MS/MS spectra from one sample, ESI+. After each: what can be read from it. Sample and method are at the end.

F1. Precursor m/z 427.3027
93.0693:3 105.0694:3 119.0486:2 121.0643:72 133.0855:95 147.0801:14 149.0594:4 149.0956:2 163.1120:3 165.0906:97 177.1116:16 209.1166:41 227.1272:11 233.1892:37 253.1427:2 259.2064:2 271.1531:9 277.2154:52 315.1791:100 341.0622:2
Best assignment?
Tentatively CC(C)(C)CC(C)(C)c1ccc(OCCOCCOCCOCCOCCO)cc1 (C24H42O6, [M+H]+). Class: Benzene and substituted derivatives. It comes off at 11.1 min.
Structure candidates for C24H42O6 [M+H]+, most likely first: CC(C)(C)CC(C)(C)c1ccc(OCCOCCOCCOCCOCCO)cc1 69% | CCCCCC(C)(C)c1ccc(OCCOCCOCCOCCOCCO)cc1 4% | not listed 27%

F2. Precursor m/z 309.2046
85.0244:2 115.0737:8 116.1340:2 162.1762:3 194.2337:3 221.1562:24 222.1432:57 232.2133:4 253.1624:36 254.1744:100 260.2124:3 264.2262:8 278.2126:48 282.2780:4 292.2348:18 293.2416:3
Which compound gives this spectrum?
Composition C18H29O4+; not identified further. A better scan would help confirm this. Some main peaks are unassigned, so the spectrum may be mixed. It comes off at 11.2 min.

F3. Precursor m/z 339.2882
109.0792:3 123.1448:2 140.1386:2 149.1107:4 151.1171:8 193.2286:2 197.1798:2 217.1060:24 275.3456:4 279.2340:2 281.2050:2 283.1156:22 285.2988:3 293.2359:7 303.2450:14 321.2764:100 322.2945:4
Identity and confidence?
Best ion formula, uncertain: C21H39O3+. It comes off at 11.3 min.

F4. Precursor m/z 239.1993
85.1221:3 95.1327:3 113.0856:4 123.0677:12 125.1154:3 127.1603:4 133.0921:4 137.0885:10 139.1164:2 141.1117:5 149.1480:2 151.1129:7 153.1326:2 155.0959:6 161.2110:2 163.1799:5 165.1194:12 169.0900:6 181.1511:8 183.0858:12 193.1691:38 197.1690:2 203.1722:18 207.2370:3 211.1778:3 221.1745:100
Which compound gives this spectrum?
Composition C15H27O2+; not identified further. A better scan would help confirm this. Some main peaks are unassigned, so the spectrum may be mixed. It comes off at 11.6 min.

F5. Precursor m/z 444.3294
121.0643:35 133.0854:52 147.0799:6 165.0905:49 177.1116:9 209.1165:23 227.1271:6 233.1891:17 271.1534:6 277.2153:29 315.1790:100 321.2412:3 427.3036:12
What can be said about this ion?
Precursor loses NH3 to 427.3036. Fragments: 315.1790 C16H27O6+, 209.1165 C12H17O3+, 165.0905 C10H13O2+, 121.0643 C8H9O+. [M+NH4]+ of C24H42O6, probably CC(C)(C)CC(C)(C)c1ccc(OCCOCCOCCOCCOCCO)cc1. Class: Benzene and substituted derivatives. It comes off at 11.6 min.
Structure candidates for C24H42O6 [M+NH4]+, most likely first: CC(C)(C)CC(C)(C)c1ccc(OCCOCCOCCOCCOCCO)cc1 71% | CCCCCC(C)(C)c1ccc(OCCOCCOCCOCCOCCO)cc1 4% | not listed 25%

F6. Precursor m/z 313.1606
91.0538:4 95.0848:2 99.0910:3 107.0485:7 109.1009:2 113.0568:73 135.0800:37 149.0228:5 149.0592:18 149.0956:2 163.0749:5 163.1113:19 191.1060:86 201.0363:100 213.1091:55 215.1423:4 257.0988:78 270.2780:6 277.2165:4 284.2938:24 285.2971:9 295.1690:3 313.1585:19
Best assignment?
Precursor loses C4H8 to 257.0988. Ion C14H26NaO6+, likely [M+Na]+ of C14H26O6; structure open. It comes off at 11.6 min.
Structure candidates for C14H26O6 [M+Na]+, most likely first: CC(C)(C)OC(=O)OCCCCOC(=O)OC(C)(C)C (in silico) 14% | not listed 86%

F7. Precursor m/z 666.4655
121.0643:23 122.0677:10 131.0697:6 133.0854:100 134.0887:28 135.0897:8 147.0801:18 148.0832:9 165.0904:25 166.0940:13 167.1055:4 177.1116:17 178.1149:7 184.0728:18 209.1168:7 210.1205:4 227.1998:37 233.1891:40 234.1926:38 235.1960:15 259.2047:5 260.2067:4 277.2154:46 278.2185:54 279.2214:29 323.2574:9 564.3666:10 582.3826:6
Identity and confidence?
Fragments with one fitting formula: 133.0854 C6H13O3+, 131.0697 C6H11O3+, 121.0643 C8H9O+. Commonly read as 133.0854 (polyethylene glycol unit), though other structures fit. Tentative formulas, best first: C36H64N3O8+ (79% of fragment height). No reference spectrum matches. It comes off at 11.7 min.

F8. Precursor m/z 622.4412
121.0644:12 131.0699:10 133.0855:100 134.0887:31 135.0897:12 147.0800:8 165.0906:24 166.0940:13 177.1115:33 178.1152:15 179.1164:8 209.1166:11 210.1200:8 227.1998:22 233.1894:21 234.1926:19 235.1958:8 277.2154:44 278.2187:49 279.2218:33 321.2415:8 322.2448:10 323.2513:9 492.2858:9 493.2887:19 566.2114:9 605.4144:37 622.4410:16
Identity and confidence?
Precursor loses NH3 to 605.4144. Fragments with one fitting formula: 133.0855 C6H13O3+, 131.0699 C6H11O3+, 121.0644 C8H9O+. Commonly read as 133.0855 (polyethylene glycol unit), though other structures fit. Tentative formulas, best first: C34H60N3O7+ (81% of fragment height). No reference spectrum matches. It comes off at 11.7 min.

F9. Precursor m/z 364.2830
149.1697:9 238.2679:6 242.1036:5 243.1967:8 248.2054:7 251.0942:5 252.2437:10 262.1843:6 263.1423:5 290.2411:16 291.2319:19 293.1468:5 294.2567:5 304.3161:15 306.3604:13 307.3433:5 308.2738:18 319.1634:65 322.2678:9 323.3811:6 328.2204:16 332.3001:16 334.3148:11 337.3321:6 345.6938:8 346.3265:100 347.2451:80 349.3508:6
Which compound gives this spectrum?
Best ion formula, uncertain: C22H38NO3+. It comes off at 11.8 min.

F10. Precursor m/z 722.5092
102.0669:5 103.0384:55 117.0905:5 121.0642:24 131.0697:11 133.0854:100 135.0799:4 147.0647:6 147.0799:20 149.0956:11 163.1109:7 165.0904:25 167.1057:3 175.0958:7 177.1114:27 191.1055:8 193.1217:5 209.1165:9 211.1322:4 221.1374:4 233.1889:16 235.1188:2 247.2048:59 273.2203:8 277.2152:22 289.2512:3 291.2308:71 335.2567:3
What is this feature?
Fragments with one fitting formula: 149.0956 C10H13O+, 133.0854 C6H13O3+, 131.0697 C6H11O3+, 121.0642 C8H9O+, 103.0384 C4H7O3+. Commonly read as 133.0854 (polyethylene glycol unit), though other structures fit. Tentative formulas, best first: C41H73NO7P+ (100% of fragment height); C48H68NO4+ (100% of fragment height). Top candidate: [M+H]+ of C41H72NO7P. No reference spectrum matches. It comes off at 11.8 min.

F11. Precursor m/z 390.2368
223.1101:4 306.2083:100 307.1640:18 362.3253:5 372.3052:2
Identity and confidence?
Tentative formulas, best first: C21H32N3O4+ (68% of fragment height). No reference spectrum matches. It comes off at 11.8 min.

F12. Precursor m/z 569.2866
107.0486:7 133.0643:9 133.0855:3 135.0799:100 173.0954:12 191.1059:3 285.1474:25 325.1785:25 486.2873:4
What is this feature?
[M+H]+ of C36H40O6; a weak lead is CC(C)(c1ccc(O)cc1)c1ccc(OCC(O)COc2ccc(C(C)(C)c3ccc(OCC4CO4)cc3)cc2)cc1 or something close to it. It comes off at 11.9 min.
Structure candidates for C36H40O6 [M+H]+, most likely first: CC1(C)c2ccc(cc2)OCC(O)COc2ccc(cc2)C(C)(C)c2ccc(cc2)OCC(O)COc2ccc1cc2 30% | CC(C)(c1ccc(O)cc1)c1ccc(OCC(O)COc2ccc(C(C)(C)c3ccc(OCC4CO4)cc3)cc2)cc1 25% | not listed 45%

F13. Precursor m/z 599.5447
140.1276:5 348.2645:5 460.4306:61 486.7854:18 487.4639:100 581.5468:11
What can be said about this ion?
Composition C35H67N8+; not identified further. A better scan would help confirm this. It comes off at 11.9 min.

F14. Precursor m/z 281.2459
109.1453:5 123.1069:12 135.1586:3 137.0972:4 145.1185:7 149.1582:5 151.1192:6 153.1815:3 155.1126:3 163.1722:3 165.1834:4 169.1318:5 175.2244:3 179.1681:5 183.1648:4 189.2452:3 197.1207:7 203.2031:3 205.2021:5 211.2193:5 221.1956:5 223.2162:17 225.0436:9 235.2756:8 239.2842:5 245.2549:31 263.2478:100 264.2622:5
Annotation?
Best ion formula, uncertain: C18H33O2+. A better scan would help confirm this. Some main peaks are unassigned, so the spectrum may be mixed. It comes off at 11.9 min.

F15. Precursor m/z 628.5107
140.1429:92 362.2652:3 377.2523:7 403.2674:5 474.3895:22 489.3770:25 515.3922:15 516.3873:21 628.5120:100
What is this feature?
Fragments with one fitting formula: 140.1429 C9H18N+. Tentative formulas, best first: C36H70NO7+ (94% of fragment height). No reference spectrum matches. It comes off at 12.0 min.

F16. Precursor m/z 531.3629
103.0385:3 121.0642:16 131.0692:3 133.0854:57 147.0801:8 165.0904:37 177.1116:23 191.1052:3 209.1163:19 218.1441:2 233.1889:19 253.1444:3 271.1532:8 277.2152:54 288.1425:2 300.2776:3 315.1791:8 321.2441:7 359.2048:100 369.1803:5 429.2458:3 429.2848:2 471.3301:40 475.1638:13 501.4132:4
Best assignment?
Best ion formula, uncertain: C27H51N2O8+. It comes off at 12.0 min.
Structure candidates for C27H47NO8 [M+NH4]+, most likely first: CC(C)(C)CC(C)(C)c1ccc(OCCOCCOCCOCCOCCOCCOC(N)=O)cc1 (in silico) 20% | not listed 80%

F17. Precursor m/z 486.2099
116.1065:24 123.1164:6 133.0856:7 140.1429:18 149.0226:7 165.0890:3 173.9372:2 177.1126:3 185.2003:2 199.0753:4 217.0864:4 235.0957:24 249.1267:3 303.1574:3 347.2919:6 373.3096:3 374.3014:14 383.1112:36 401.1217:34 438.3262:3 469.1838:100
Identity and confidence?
Precursor loses NH3 to 469.1838. Fragments: 469.1838 C26H29O8+, 401.1217 C21H21O8+, 383.1112 C21H19O7+, 235.0957 C13H15O4+. Best ion formula, uncertain: C26H32NO8+. It comes off at 12.1 min.

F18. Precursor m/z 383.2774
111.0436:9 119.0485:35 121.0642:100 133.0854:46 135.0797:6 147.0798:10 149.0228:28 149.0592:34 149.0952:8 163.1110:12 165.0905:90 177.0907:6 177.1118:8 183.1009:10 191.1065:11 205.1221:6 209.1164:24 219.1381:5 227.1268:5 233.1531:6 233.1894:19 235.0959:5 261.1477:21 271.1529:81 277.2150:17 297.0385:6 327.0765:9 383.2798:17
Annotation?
Peaks explained: 271.1529 C14H23O5+, 165.0905 C10H13O2+, 149.0592 C9H9O2+, 149.0228 C8H5O3+, 121.0642 C8H9O+, 119.0485 C8H7O+. [M+H]+ of C22H38O5, probably Triton X-45(n=4), CC(C)(C)CC(C)(C)c1ccc(OCCOCCOCCOCCO)cc1. Class: Benzene and substituted derivatives. It comes off at 12.1 min.
Structure candidates for C22H38O5 [M+H]+, most likely first: Triton X-45(n=4), CC(C)(C)CC(C)(C)c1ccc(OCCOCCOCCOCCO)cc1 75% | not listed 25%

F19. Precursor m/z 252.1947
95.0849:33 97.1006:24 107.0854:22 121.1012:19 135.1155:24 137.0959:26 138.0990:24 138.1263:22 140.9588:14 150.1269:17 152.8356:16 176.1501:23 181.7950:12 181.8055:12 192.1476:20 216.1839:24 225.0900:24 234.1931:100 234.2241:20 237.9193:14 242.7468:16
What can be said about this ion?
Fragments with one fitting formula: 137.0959 C9H13O+, 121.1012 C9H13+, 107.0854 C8H11+, 97.1006 C7H13+, 95.0849 C7H11+. No confident formula. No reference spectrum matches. It comes off at 12.2 min.

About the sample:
Organism: Homo sapiens
Mass spectrometer: LTQ Orbitrap Velos
Run details: time: 48 h; extract: MPLEx chloroform phase (lipids); treatment: mock infection; material: primary human microvascular endothelial cells; method: lipidomics, positive mode, HSS T3 column, LTQ Orbitrap Velos
Dataset: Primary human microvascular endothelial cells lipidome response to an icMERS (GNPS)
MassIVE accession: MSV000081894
